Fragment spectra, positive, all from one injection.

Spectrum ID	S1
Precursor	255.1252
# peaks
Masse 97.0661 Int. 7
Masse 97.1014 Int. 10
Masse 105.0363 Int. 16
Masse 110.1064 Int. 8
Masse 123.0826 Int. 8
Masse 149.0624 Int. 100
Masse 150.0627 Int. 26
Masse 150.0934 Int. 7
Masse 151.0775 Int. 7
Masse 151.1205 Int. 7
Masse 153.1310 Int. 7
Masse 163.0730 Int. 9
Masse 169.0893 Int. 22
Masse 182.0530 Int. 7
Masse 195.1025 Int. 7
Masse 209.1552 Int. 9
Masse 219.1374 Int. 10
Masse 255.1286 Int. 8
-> Ion C13H19O5+, likely [M+H]+ of C13H18O5; structure open. This scan alone may not settle the call. Retention 3.4 min.
Peaks: 97.0661 C6H9O+ | 97.1014 C7H13+ | 123.0826 C8H11O+ | 149.0624 C9H9O2+ | 151.0775 C9H11O2+ | 195.1025 C11H15O3+ (C2H4O2 lost)
Chance of each structure for C13H18O5 [M+H]+: 2-[2-(2-hydroxyethoxy)ethoxy]ethyl benzoate, O=C(OCCOCCOCCO)c1ccccc1 (0.17) | other (0.83)

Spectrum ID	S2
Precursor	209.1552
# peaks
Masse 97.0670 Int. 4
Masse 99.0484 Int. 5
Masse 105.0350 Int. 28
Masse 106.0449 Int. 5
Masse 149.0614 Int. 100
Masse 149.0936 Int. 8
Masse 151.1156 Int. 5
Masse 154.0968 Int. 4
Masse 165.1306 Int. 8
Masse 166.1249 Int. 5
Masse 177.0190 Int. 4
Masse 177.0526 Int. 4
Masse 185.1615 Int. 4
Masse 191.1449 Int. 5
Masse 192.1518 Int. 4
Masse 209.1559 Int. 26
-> Ion formula C13H21O2+; adduct and structure open. This scan alone may not settle the call. Some main peaks are unassigned, so the spectrum may be mixed. Retention 3.5 min.

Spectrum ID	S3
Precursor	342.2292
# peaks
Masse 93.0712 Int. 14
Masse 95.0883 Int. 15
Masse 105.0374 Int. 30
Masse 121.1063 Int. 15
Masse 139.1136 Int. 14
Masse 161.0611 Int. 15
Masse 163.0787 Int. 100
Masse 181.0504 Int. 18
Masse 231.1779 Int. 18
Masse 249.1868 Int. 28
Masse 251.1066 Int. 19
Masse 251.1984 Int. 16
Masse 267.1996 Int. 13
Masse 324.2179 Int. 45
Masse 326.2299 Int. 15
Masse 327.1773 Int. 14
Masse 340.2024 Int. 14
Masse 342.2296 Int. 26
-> Ion formula probably C18H32NO5+. Retention 3.4 min.

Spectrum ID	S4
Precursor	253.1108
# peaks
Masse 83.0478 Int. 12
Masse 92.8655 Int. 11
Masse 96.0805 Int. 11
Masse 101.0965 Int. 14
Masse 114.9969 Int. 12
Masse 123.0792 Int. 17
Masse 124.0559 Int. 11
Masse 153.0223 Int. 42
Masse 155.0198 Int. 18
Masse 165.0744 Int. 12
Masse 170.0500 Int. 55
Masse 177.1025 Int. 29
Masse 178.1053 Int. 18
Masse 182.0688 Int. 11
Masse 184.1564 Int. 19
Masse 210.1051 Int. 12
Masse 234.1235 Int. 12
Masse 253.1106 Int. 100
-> Losses from the precursor: HNCO to 210.1051. Tentative formulas, best first: C14H13N4O+ (46% of fragment height). Retention 3.7 min.

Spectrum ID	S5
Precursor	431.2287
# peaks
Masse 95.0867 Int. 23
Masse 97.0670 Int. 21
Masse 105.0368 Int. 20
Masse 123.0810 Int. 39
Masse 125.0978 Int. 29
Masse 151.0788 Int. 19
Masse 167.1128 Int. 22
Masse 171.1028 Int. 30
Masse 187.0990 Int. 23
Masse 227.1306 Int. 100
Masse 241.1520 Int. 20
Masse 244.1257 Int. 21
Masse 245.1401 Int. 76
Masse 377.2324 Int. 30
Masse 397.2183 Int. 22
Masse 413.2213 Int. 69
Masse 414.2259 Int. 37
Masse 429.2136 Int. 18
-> Ion C21H35O9+, likely [M+H]+ of C21H34O9; structure open. This scan alone may not settle the call. Retention 4.1 min.
Peaks: 95.0867 C7H11+ | 97.0670 C6H9O+ | 123.0810 C8H11O+ | 125.0978 C8H13O+ | 171.1028 C9H15O3+ | 187.0990 C9H15O4+ | 227.1306 C12H19O4+ | 245.1401 C12H21O5+ | 413.2213 C21H33O8+ (H2O lost)

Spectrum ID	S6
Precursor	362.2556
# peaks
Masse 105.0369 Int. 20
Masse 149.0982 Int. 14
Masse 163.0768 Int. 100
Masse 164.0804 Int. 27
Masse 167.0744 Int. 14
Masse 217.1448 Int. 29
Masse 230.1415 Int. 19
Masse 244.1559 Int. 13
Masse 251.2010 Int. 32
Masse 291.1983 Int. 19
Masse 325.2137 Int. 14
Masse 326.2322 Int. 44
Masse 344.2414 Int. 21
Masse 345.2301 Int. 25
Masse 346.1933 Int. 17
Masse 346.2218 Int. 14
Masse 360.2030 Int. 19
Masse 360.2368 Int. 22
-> Ion formula probably C18H36NO6+. This ion alone may not settle the call. Retention 3.8 min.
Peaks: 149.0982 C10H13O+ | 163.0768 C10H11O2+ | 217.1448 C11H21O4+ | 230.1415 C11H20NO4+ | 244.1559 C12H22NO4+ | 251.2010 C16H27O2+ | 291.1983 C18H27O3+ (H9NO3 lost) | 326.2322 C18H32NO4+ (2 H2O lost) | 345.2301 C18H33O6+ (NH3 lost) | 346.2218 C17H32NO6+ (CH4 lost)

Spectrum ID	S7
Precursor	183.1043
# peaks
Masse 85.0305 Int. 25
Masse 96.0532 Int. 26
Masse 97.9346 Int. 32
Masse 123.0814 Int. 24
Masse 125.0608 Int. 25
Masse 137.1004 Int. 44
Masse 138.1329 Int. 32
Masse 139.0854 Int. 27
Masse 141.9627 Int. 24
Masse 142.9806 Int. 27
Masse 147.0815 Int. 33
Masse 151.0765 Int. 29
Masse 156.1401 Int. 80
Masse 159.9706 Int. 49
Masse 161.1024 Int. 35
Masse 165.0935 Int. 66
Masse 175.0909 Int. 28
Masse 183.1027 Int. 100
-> Ion formula probably C10H15O3+. This scan alone may not settle the call. Retention 3.4 min.

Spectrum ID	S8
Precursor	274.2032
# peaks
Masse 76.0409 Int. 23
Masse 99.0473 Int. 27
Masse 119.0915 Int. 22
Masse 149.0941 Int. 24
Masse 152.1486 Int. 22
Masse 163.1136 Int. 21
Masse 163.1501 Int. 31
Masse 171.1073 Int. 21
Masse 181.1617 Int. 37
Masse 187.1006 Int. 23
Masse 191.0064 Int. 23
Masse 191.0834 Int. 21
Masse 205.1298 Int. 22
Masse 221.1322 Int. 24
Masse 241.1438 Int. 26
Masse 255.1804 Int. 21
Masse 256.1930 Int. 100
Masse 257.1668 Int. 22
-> Ion formula probably C14H28NO4+. Some main peaks are unassigned, so the spectrum may be mixed. Retention 3.8 min.

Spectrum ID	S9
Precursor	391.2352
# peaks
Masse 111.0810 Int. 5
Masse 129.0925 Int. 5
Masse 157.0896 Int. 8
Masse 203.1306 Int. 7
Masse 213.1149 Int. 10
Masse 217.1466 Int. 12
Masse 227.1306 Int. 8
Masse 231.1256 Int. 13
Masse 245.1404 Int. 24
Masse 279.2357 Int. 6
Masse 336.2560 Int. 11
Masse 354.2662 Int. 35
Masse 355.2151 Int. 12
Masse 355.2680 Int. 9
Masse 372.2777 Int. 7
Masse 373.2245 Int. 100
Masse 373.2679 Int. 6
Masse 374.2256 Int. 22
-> Ion formula probably C19H35O8+. Retention 3.9 min.
Peaks: 111.0810 C7H11O+ | 129.0925 C7H13O2+ | 203.1306 C10H19O4+ | 213.1149 C11H17O4+ | 217.1466 C11H21O4+ | 227.1306 C12H19O4+ | 231.1256 C11H19O5+ | 245.1404 C12H21O5+ | 279.2357 C18H31O2+ | 355.2151 C19H31O6+ (2 H2O lost) | 373.2245 C19H33O7+ (H2O lost)

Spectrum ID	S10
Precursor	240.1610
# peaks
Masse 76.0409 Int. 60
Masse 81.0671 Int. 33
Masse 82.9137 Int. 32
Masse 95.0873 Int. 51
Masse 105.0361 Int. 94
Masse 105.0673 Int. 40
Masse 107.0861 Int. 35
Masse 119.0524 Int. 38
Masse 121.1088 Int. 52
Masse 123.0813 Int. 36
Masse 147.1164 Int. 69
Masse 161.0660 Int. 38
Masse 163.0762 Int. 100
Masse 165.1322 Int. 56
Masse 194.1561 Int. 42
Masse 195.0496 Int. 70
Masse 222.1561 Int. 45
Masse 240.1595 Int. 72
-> Ion formula C13H22NO3+; adduct and structure open. Retention 3.8 min.

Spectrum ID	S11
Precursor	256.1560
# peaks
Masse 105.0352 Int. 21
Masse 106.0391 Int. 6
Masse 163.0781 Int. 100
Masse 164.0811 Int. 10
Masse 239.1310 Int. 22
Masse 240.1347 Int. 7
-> Ion C13H22NO4+, likely [M+NH4]+ of C13H18O4; structure open. Likely class: Benzene and substituted derivatives. This scan alone may not settle the call. Retention 4.0 min.
Peaks: 105.0352 C7H5O+ | 163.0781 C10H11O2+ (C3H11NO2 lost) | 239.1310 C13H19O4+ (NH3 lost)

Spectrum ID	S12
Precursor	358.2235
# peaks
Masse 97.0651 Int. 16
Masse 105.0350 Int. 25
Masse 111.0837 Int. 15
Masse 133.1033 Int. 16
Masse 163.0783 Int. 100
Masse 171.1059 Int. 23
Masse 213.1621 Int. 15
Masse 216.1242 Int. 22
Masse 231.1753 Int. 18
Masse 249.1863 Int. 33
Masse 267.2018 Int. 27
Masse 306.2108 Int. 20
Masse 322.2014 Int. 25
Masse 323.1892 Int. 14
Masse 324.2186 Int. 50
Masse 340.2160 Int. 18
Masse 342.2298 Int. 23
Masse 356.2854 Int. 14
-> Ion formula probably C18H32NO6+. This ion alone may not settle the call. Retention 3.5 min.
Peaks: 97.0651 C6H9O+ | 105.0350 C7H5O+ | 133.1033 C10H13+ | 163.0783 C10H11O2+ | 216.1242 C10H18NO4+ | 231.1753 C16H23O+ | 249.1863 C16H25O2+ | 322.2014 C18H28NO4+ (2 H2O lost) | 323.1892 C18H27O5+ (H2O + NH3 lost) | 340.2160 C18H30NO5+ (H2O lost)

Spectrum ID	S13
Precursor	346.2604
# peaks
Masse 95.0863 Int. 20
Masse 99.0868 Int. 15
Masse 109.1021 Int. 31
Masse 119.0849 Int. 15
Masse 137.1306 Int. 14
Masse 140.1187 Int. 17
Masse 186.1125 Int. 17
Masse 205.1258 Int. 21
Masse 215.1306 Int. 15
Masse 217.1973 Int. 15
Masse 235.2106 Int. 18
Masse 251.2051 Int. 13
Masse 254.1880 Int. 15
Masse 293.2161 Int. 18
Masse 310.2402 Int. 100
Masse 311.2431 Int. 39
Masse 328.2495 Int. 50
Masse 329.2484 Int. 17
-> Ion formula probably C18H36NO5+. Retention 4.0 min.
Peaks: 95.0863 C7H11+ | 109.1021 C8H13+ | 119.0849 C9H11+ | 186.1125 C9H16NO3+ | 215.1306 C11H19O4+ | 217.1973 C16H25+ | 251.2051 C16H27O2+ (C2H9NO3 lost) | 293.2161 C18H29O3+ (2 H2O + NH3 lost) | 310.2402 C18H32NO3+ (2 H2O lost) | 328.2495 C18H34NO4+ (H2O lost)
Chance of each structure for C18H35NO5 [M+H]+: Broussonetine D, O=C(CCCCO)CCCCCCCCC1NC(CO)C(O)C1O (0.18) | Broussonetine C, O=C(CCCO)CCCCCCCCCC1NC(CO)C(O)C1O (0.11) | other (0.71)

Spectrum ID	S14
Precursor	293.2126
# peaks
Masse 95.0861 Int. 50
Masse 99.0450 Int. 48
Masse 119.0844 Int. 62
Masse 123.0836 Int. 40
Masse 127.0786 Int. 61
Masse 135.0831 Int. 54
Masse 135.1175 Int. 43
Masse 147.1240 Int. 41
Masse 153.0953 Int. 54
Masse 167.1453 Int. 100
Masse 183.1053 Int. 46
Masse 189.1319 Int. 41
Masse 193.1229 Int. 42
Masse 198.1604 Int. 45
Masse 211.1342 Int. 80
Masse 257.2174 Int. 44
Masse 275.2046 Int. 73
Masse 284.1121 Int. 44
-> Ion formula probably C18H29O3+. Retention 3.4 min.

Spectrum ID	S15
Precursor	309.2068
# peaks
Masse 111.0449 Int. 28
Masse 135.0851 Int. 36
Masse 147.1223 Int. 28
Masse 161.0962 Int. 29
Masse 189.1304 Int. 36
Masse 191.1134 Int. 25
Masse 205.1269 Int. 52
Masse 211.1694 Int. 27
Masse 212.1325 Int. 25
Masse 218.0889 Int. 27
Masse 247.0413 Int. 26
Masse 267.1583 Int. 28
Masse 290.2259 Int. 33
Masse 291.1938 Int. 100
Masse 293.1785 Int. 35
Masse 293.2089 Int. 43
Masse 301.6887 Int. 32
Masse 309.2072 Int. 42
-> Ion formula probably C18H29O4+. This scan alone may not settle the call. Some main peaks are unassigned, so the spectrum may be mixed. Retention 4.1 min.

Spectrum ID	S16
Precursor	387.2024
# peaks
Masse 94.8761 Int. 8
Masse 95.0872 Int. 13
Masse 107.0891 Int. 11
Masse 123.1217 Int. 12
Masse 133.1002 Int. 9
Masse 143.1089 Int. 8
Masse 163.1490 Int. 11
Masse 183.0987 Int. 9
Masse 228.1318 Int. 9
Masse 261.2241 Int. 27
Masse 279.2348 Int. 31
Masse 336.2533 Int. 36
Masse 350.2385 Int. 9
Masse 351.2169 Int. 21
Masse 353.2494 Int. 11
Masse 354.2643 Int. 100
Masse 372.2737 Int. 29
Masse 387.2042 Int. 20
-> Ion formula probably C19H31O8+. This ion alone may not settle the call. Some main peaks are unassigned, so the spectrum may be mixed. Retention 3.9 min.

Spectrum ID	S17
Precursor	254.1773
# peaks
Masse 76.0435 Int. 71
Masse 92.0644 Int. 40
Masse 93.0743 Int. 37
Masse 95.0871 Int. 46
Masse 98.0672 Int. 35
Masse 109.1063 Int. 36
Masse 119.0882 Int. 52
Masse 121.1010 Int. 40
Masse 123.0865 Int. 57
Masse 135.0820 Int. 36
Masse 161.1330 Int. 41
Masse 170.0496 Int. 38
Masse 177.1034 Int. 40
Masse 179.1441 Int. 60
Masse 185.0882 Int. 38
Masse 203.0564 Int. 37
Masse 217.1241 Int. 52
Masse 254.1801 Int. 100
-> Ion formula probably C14H24NO3+. Some main peaks are unassigned, so the spectrum may be mixed. Retention 3.8 min.

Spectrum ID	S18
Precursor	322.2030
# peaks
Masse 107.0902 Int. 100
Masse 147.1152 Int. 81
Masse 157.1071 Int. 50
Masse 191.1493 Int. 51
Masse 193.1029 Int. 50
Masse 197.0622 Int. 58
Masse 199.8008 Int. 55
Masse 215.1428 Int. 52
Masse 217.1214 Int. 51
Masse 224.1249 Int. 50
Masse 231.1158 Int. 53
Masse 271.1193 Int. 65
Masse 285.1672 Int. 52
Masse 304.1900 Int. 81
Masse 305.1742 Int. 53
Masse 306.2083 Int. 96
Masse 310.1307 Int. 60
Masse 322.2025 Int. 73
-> Ion formula probably C18H28NO4+. Some main peaks are unassigned, so the spectrum may be mixed. Retention 3.5 min.

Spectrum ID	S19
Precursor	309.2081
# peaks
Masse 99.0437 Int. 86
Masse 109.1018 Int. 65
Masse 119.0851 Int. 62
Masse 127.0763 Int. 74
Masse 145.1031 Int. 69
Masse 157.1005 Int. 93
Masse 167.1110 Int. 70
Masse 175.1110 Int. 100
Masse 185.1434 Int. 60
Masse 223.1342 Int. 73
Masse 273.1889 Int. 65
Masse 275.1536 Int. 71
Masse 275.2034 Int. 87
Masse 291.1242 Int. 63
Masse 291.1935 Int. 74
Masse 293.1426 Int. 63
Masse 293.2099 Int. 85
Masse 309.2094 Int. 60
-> Ion formula probably C18H29O4+. Retention 3.6 min.

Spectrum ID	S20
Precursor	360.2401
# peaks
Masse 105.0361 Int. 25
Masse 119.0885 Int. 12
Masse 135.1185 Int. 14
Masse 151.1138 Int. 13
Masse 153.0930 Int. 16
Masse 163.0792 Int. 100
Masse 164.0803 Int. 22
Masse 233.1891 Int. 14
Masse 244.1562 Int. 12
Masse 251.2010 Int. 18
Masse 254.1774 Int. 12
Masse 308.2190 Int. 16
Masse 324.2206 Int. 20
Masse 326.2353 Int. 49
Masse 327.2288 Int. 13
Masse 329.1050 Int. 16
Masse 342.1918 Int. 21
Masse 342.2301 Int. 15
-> Losses from the precursor: H2O to 342.2301, 2 H2O to 324.2206. By mass alone: 135.1185 C10H15+. Retention 3.8 min.

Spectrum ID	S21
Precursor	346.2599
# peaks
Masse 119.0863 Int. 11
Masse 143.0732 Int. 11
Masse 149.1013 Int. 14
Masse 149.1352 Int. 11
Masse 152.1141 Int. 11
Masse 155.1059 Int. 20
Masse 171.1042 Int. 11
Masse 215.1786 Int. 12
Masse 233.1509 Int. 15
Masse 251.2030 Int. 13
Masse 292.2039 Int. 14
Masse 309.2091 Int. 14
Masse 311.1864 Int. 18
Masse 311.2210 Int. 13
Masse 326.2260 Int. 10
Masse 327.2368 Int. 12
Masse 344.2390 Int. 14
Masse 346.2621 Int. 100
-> Ion formula C18H36NO5+; adduct and structure open. This scan alone may not settle the call. Retention 3.6 min.

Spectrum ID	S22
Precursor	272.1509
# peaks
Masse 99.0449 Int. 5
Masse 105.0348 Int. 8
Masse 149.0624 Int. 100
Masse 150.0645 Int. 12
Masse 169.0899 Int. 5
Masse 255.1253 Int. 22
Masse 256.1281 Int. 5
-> Likely 2-[2-(2-hydroxyethoxy)ethoxy]ethyl benzoate, O=C(OCCOCCOCCO)c1ccccc1 (C13H18O5, [M+NH4]+). Retention 3.4 min.
Peaks: 99.0449 C5H7O2+ | 105.0348 C7H5O+ benzoyl | 149.0624 C9H9O2+ (piece *CCOC(=O)c1ccccc1) | 255.1253 C13H19O5+ (NH3 lost)
Chance of each structure for C13H18O5 [M+NH4]+: 2-[2-(2-hydroxyethoxy)ethoxy]ethyl benzoate, O=C(OCCOCCOCCO)c1ccccc1 (0.71) | other (0.29)

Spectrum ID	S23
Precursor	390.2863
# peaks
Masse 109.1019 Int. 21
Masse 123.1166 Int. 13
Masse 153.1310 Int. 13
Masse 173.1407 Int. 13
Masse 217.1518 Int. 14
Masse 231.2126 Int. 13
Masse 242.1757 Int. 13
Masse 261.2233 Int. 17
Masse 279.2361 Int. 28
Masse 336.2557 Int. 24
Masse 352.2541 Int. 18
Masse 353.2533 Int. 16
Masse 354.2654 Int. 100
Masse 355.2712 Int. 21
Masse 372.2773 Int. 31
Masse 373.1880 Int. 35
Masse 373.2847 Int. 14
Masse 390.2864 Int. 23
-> Ion formula probably C20H40NO6+. This scan alone may not settle the call. Retention 3.7 min.
Peaks: 109.1019 C8H13+ | 123.1166 C9H15+ | 231.2126 C17H27+ | 242.1757 C13H24NO3+ | 261.2233 C18H29O+ | 279.2361 C18H31O2+ | 336.2557 C20H34NO3+ (3 H2O lost) | 354.2654 C20H36NO4+ (2 H2O lost) | 372.2773 C20H38NO5+ (H2O lost) | 390.2864 C20H40NO6+ (precursor)
Chance of each structure for C20H39NO6 [M+H]+: sphingofungin B, CCCCCCC(O)CCCCCCC=CC(O)C(O)C(O)C(N)C(=O)O (0.11) | other (0.89)

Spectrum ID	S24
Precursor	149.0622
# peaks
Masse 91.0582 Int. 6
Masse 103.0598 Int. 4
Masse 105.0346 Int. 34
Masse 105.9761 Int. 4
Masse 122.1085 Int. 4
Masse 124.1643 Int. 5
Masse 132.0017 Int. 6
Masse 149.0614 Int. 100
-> [M+H]+ of C9H8O2; best candidate, uncertain: Cinnamic acid, O=C(O)C=Cc1ccccc1. Retention 3.9 min.
Peaks: 105.0346 C7H5O+ (C2H4O lost) | 149.0614 C9H9O2+ (precursor)
Chance of each structure for C9H8O2 [M+H]+: Cinnamic acid, O=C(O)C=Cc1ccccc1 (0.56) | other (0.44)

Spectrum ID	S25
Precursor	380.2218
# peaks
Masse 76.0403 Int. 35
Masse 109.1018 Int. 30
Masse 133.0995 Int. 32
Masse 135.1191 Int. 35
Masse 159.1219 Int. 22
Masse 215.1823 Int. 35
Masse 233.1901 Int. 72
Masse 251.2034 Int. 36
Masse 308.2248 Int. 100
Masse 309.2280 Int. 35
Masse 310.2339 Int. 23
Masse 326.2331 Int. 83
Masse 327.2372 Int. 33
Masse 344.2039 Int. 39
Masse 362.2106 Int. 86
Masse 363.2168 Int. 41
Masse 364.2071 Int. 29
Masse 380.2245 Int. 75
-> Losses from the precursor: H2O to 362.2106, 2 H2O to 344.2039. By mass alone: 135.1191 C10H15+, 76.0403 C2H6NO2+. Retention 3.9 min.

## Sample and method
Organism: Homo sapiens
Mass spectrometer: maXis
Preparation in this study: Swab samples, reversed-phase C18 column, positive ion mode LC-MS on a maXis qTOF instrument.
Material: swab, ear
Method: C18 column, positive mode, maXis
Study: Surferbiome Morocco
Accession: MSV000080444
